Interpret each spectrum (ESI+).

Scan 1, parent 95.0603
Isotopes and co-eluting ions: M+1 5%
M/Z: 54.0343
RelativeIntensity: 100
annotation: [C3H4N+ loss of C2H3N]
Which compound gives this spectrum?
The ion is C5H7N2+. This scan alone may not settle the call. Estimated probability 0.95. Elutes at 31.8 min. Collision energy 53.

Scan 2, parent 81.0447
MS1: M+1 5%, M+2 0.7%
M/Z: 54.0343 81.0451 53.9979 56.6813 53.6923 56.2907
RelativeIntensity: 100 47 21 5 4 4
annotation: [C3H4N+ loss of HCN] [precursor] - - - -
What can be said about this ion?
Ion C4H5N2+, likely [M+H]+ of C4H4N2; structure open. Estimated probability 0.88. Elutes at 31.8 min. Collision energy 53.
Ranked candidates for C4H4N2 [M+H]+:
0.29 Pyrimidine, c1cncnc1
0.07 Pyridazine, c1ccnnc1
0.07 Pyrazine, c1cnccn1
0.57 other

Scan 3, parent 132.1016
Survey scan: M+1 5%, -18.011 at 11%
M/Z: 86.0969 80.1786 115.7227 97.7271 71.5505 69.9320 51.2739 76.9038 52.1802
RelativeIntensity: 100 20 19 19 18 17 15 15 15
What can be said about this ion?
Ion C6H14NO2+, likely [M+H]+ of C6H13NO2; structure open. Some main peaks are unassigned, so the spectrum may be mixed. Elutes at 31.8 min. Collision energy 53.

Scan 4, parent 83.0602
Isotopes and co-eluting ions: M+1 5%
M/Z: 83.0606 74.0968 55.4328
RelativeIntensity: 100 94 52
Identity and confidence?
The ion is C4H7N2+. This scan alone may not settle the call. Some main peaks are unassigned, so the spectrum may be mixed. Elutes at 31.8 min. Collision energy 53.

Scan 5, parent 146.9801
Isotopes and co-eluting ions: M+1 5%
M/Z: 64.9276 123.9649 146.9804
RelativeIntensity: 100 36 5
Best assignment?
Likely inorganic or metal-containing ion. Estimated probability 0.65. Elutes at 31.8 min. Collision energy 53.

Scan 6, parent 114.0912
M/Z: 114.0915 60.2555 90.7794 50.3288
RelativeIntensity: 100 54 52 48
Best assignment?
The ion is C6H12NO+. This scan alone may not settle the call. The spectrum may be mixed. Elutes at 31.7 min. Collision energy 53.

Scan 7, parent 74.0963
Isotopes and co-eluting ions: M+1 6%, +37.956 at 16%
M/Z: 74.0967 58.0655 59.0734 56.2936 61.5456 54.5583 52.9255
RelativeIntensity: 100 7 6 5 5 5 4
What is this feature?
Ion C4H12N+, likely [M+H]+ of C4H11N; structure open. Elutes at 31.8 min. Collision energy 53.

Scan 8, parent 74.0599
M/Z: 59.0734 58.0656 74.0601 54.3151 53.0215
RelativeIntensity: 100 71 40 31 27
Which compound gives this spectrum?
The ion is C3H8NO+. The spectrum may be mixed. Elutes at 31.8 min. Collision energy 53.

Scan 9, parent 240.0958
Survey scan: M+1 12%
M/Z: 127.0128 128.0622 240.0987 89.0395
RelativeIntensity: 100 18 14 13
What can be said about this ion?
The ion is C13H17ClNO+. What was isolated is the M+2 isotope of that ion. Elutes at 31.8 min. Collision energy 53.

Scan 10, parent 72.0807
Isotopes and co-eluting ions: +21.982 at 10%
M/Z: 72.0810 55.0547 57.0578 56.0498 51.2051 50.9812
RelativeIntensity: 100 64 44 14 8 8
annotation: [precursor] [C4H7+ loss of NH3] - [C3H6N+ loss of CH4] - -
What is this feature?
Ion C4H10N+, likely [M+H]+ of C4H9N; structure open. Estimated probability 0.84. Elutes at 31.8 min. Collision energy 53.

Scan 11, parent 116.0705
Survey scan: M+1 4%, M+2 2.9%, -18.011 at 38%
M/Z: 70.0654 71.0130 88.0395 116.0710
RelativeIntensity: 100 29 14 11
annotation: [C4H8N+ loss of CH2O2] [C3H3O2+ loss of C2H7N] [C3H6NO2+ loss of C2H4] [precursor]
What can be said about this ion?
[M+H]+ of C5H9NO2; best candidate, uncertain: Proline, O=C(O)C1CCCN1. Likely class: Carboxylic acids and derivatives. Estimated probability 0.59. Elutes at 31.8 min. Collision energy 53.
Ranked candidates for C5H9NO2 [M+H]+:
0.59 Proline, O=C(O)C1CCCN1
0.41 other

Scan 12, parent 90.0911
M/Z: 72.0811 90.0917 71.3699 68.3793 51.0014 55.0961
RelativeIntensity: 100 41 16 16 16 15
annotation: [C4H10N+ loss of H2O] [precursor] - - - -
Annotation?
Likely Dimethylethanolamine, CN(C)CCO (C4H11NO, [M+H]+). Likely class: Organonitrogen compounds. This scan alone may not settle the call. Estimated probability 0.72. The spectrum may be mixed. Elutes at 31.8 min. Collision energy 53.
Ranked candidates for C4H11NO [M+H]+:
0.72 Dimethylethanolamine, CN(C)CCO
0.28 other

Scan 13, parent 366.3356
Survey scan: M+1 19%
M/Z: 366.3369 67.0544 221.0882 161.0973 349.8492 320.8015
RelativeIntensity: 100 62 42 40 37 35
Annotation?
Tentative composition C23H44NO2+. Elutes at 31.8 min. Collision energy 53.

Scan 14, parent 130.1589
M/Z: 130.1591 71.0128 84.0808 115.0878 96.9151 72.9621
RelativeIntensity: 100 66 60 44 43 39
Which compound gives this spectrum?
Tentative composition C8H20N+. Some main peaks are unassigned, so the spectrum may be mixed. The spectrum may be mixed. Elutes at 31.8 min. Collision energy 53.

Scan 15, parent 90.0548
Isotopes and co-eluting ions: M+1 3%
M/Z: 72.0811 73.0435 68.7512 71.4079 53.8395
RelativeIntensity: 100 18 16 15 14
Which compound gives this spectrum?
Tentative composition C3H8NO2+. Some main peaks are unassigned, so the spectrum may be mixed. Elutes at 31.8 min. Collision energy 53.

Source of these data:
Sample origin: Rattus norvegicus
Instrument: Thermo Q Exactive Orbitrap
Preparation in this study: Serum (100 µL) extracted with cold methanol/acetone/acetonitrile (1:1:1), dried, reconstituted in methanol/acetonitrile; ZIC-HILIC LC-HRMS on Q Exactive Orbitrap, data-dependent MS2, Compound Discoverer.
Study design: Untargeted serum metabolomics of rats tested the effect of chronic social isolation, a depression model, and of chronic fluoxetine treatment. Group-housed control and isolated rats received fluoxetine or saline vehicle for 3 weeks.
Sample metadata: treatment: vehicle (saline); material: serum; health: chronic social isolation (depression model); time: 3 weeks treatment
Title: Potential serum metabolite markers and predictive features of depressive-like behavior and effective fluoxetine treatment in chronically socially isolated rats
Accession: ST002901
